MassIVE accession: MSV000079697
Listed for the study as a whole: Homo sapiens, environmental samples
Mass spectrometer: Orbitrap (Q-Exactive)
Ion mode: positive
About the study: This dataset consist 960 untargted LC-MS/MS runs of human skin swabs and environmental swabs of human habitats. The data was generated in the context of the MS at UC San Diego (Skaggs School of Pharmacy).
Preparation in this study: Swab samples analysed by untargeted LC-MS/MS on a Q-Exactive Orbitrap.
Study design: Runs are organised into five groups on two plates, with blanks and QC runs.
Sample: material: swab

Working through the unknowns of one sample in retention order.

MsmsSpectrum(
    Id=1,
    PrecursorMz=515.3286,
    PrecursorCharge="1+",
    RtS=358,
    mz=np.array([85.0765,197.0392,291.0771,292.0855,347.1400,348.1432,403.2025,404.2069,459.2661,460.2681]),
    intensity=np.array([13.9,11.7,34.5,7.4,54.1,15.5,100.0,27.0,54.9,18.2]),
    assignment=["","","","","","","C23H32O4P+ (C8H16 lost)","","C27H40O4P+ (C4H8 lost)",""]
)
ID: C31H48O4P+; most likely C31H47O4P as [M+H]+. No structure assigned. Confidence 0.89.
Structure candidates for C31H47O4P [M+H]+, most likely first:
- CC(=O)CP(=O)(Oc1ccc(C(C)(C)C)cc1C(C)(C)C)Oc1ccc(C(C)(C)C)cc1C(C)(C)C (in silico) (6%)
- CC(C)(C)c1cc2c(c(C(C)(C)C)c1)OP(=O)(O)Oc1c(cc(C(C)(C)C)cc1C(C)(C)C)CCC2 (6%)
- none of these (88%)

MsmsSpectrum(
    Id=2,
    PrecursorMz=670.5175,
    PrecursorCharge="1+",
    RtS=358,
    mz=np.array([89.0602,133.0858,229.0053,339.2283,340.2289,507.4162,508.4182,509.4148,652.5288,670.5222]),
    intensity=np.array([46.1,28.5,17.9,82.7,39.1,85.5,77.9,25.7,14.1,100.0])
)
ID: Tentative composition C35H73O11+. The selected precursor is its M+1 isotope peak.

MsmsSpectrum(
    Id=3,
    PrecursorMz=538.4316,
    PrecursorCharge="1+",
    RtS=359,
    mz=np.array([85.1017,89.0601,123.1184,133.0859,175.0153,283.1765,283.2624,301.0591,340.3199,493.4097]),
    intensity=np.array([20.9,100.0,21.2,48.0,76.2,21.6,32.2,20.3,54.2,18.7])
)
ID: Tentative composition C28H60NO8+. A better scan would help confirm this.

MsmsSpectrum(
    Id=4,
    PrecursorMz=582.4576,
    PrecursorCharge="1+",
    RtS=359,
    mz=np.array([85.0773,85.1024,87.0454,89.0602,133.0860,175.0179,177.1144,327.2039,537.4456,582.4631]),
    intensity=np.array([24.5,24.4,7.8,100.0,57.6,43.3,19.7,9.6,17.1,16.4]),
    assignment=["","","","C4H9O2+","C6H13O3+","","C11H15NO+•","","","C30H64NO9+ (precursor)"]
)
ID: Tentatively CCCCCCCCCCCCCCCC(=O)OCCOCCOCCOCCOCCOCCOCCO or a related isomer (C30H60O9, [M+NH4]+). Likely class: Fatty Acyls. A better scan would help confirm this. Confidence 0.69.
Structure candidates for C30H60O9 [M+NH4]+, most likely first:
- CCCCCCCCCCCCCCCC(=O)OCCOCCOCCOCCOCCOCCOCCO (69%)
- none of these (31%)

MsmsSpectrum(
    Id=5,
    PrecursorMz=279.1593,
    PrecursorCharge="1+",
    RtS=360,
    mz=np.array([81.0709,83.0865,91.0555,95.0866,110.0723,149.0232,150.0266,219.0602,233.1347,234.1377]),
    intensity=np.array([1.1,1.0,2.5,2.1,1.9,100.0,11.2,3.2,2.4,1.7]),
    assignment=["","","","","","C8H5O3+ (C8H18O lost)","","","",""]
)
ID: Tentatively Dibutyl phthalate, CCCCOC(=O)c1ccccc1C(=O)OCCCC or a related isomer (C16H22O4, [M+H]+). Likely class: Benzene and substituted derivatives. Confidence 0.62.
Structure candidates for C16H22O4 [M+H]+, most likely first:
- Dibutyl phthalate, CCCCOC(=O)c1ccccc1C(=O)OCCCC (62%)
- Diisobutyl phthalate, CC(C)COC(=O)c1ccccc1C(=O)OCC(C)C (11%)
- none of these (27%)

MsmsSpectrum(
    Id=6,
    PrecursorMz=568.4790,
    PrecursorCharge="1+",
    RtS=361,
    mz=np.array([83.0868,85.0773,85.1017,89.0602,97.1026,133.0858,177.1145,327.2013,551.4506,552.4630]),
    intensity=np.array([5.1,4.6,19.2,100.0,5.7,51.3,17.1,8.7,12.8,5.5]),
    assignment=["","","C6H13+","","","","","C14H31O8+","",""]
)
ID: Tentatively CCCCCCCCCCCCCCCCOCCOCCOCCOCCOCCOCCOCCO or a related isomer (C30H62O8, [M+NH4]+). Likely class: Organooxygen compounds. Confidence 0.69.
Structure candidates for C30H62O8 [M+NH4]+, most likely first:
- CCCCCCCCCCCCCCCCOCCOCCOCCOCCOCCOCCOCCO (69%)
- none of these (31%)

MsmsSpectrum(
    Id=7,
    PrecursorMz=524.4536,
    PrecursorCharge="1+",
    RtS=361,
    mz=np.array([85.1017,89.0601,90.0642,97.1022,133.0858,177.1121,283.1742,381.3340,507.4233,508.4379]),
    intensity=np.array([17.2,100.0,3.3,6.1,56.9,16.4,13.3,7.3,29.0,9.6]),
    assignment=["C6H13+","","","C7H13+","","","","","",""]
)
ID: Tentatively CCCCCCCCCCCCCCCCOCCOCCOCCOCCOCCOCCO or a related isomer (C28H58O7, [M+NH4]+). Likely class: Organooxygen compounds. Confidence 0.56.
Structure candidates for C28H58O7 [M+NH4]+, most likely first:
- CCCCCCCCCCCCCCCCOCCOCCOCCOCCOCCOCCO (56%)
- none of these (44%)

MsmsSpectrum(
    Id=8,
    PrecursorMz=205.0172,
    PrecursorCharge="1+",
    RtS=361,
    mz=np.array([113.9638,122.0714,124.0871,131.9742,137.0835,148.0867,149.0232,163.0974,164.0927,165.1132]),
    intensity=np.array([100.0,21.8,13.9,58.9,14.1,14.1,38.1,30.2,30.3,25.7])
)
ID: Probably not a sample metabolite as such: iron adduct ion, FeC7H9N4+. Confidence 0.77.
